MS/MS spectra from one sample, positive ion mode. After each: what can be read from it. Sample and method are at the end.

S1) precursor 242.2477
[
55.047 5%
111.995 8%
200.200 56% (C12H26NO+)
242.248 100% (C15H32NO+ precursor)
]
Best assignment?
C15H32NO+; most likely C15H31NO as [M+H]+. No structure assigned. Elutes at 421 s.
Chance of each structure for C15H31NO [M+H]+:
  N-(propan-2-yl)dodecanamide, CCCCCCCCCCCC(=O)NC(C)C (12%)
  N-propyldodecanamide, CCCCCCCCCCCC(=O)NCCC (6%)
  other (82%)

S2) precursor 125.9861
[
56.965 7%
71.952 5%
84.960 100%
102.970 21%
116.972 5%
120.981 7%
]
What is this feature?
Likely inorganic or metal-containing ion. Elutes at 424 s.

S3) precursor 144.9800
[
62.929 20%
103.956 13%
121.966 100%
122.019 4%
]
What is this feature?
Likely inorganic or metal-containing ion. A better scan would help confirm this. Elutes at 424 s.

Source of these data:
Organism: Rattus
Instrument: Q Exactive
Preparation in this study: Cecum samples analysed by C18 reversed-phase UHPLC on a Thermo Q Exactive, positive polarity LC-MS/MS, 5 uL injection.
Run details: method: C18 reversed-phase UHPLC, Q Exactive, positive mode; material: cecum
Data set: SEED - Rat Cecum
